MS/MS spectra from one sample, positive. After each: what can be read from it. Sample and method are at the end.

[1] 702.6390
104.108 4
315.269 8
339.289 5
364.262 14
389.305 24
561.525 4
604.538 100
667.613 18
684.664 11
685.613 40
Ion formula probably C45H84NO4+. It comes off at 1248 s.
Peak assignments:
315.269 = C22H35O+
339.289 = C21H39O3+
389.305 = C25H41O3+
685.613 = C45H81O4+ (NH3 lost)

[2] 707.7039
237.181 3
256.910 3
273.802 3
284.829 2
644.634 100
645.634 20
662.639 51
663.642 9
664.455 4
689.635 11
Tentative formulas, best first: C45H91N2O3+ (score 0.26, explains 65%). It comes off at 1249 s.

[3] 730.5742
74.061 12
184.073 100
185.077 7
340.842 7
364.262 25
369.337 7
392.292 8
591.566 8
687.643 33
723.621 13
Ion formula probably C41H81NO7P+. Likely class: Glycerophospholipids. Confidence 0.79. It comes off at 1250 s.
Peak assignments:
74.061 = C3H8NO+
184.073 = C5H15NO4P+
369.337 = C23H45O3+

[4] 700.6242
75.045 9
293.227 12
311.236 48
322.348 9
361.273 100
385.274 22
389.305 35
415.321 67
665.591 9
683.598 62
Ion formula probably C45H82NO4+. It comes off at 1250 s.
Peak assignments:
75.045 = C3H7O2+
293.227 = C22H29+
311.236 = C22H31O+
322.348 = C22H44N+
361.273 = C23H37O3+
385.274 = C25H37O3+
389.305 = C25H41O3+
415.321 = C27H43O3+
665.591 = C45H77O3+ (H2O + NH3 lost)
683.598 = C45H79O4+ (NH3 lost)

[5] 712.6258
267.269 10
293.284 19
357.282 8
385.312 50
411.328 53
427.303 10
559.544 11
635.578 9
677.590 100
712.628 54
Tentative formulas, best first: C46H82NO4+ (score 0.60, explains 91%). If C46H82NO4+: peaks explained: 677.590 C46H77O3+, 635.578 C44H75O2+, 559.544 C38H71O2+, 411.328 C28H43O2+, 385.312 C26H41O2+, 357.282 C24H37O2+, 293.284 C20H37O+, 267.269 C18H35O+. Precursor loses H2O + NH3 to 677.590. It comes off at 1254 s.

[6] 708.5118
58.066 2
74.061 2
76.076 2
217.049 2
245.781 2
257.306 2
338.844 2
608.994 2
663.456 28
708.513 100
Precursor loses C2H7N to 663.456. Small ions: 76.076 C3H10NO+, 74.061 C3H8NO+, 58.066 C3H8N+. It comes off at 1254 s.

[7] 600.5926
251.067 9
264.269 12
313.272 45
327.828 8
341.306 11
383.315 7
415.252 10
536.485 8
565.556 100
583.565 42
Ion C37H78NO4+, likely [M+NH4]+ of C37H74O4; structure open. A better scan would help confirm this. Confidence 0.92. It comes off at 1255 s.
Peak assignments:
264.269 = C18H34N+
313.272 = C19H37O3+
565.556 = C37H73O3+ (H2O + NH3 lost)
583.565 = C37H75O4+ (NH3 lost)

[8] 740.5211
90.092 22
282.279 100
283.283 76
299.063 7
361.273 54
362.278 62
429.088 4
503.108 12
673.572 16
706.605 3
Ion formula probably C39H76NNaO8P+. This ion alone may not settle the call. Confidence 0.67. It comes off at 1256 s.
Peak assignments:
90.092 = C4H12NO+
282.279 = C18H36NO+

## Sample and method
Sample origin: Mus musculus
Mass spectrometer: Q Exactive
Sample metadata: genotype: wild type; material: whole brain; extract: chloroform lipid extract, 3x diluted
Data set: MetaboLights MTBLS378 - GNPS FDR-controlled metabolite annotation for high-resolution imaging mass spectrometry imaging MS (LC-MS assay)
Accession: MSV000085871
